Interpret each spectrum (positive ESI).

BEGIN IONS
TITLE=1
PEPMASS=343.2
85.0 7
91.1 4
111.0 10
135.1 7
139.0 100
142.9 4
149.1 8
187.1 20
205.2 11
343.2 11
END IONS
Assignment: Tentative composition C21H27O4+. (p = 0.77). Retention 3.3 min.

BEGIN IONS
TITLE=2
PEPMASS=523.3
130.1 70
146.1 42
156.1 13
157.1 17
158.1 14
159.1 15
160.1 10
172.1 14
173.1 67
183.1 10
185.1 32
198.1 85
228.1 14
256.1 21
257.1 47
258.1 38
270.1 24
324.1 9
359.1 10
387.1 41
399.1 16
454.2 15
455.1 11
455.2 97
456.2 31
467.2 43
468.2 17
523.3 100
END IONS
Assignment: Tentative composition C32H35N4O3+. (p = 0.82). Retention 3.7 min.

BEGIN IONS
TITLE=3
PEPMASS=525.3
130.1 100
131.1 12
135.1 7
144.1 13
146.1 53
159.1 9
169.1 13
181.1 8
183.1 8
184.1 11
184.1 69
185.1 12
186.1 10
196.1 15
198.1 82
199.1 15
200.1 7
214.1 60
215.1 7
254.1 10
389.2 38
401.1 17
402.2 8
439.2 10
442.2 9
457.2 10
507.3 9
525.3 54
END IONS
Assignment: Likely formula C32H36N4O3 ([M+H]+, ion C32H37N4O3+). Class: Indoles and derivatives. (p = 0.82). Retention 3.8 min.
Structure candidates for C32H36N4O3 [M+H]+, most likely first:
- C=CC(C)(C)c1[nH]c2ccccc2c1CC1NC(=O)C2CC3(O)c4ccccc4N(C(C)(C)C=C)C3N2C1=O (0.06)
- C=CC(C)(C)c1[nH]c2ccccc2c1CC1NC(=O)C2CC3(O)c4cccc(CC=C(C)C)c4NC3N2C1=O (0.05)
- C=CC(C)(C)c1[nH]c2ccccc2c1CC1NC(=O)C2CC3(O)c4ccccc4N(CC=C(C)C)C3N2C1=O (0.05)
- C=CC(C)(C)c1[nH]c2ccccc2c1CC1NC(=O)C(CC23OC2N(C(C)(C)C=C)c2ccccc23)NC1=O (0.03)
- not listed (0.81)

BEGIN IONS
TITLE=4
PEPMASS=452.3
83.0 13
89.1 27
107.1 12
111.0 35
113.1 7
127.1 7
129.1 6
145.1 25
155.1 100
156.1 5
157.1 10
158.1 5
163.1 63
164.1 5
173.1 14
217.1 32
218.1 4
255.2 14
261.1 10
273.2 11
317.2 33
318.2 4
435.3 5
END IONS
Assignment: Tentatively Bis[2-(2-butoxyethoxy)ethyl] hexandioate, CCCCOCCOCCOC(=O)CCCCC(=O)OCCOCCOCCCC or a related isomer (C22H42O8, [M+NH4]+). (p = 0.59). Retention 4.0 min.
Structure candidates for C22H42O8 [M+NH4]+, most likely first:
- Bis[2-(2-butoxyethoxy)ethyl] hexandioate, CCCCOCCOCCOC(=O)CCCCC(=O)OCCOCCOCCCC (0.47)
- not listed (0.53)

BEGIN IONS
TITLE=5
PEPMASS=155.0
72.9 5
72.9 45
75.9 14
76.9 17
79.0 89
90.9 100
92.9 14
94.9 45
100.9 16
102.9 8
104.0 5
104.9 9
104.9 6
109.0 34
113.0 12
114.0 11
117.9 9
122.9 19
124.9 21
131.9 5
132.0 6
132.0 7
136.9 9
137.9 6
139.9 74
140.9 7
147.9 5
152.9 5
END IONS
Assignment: Likely inorganic or metal-containing ion. (p = 0.80). Retention 7.9 min.

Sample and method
Acquired on: Maxis II HD Bruker q-TOF
Preparation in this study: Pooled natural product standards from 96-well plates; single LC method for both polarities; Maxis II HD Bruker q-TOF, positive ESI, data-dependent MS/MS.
Run type: standard
Study: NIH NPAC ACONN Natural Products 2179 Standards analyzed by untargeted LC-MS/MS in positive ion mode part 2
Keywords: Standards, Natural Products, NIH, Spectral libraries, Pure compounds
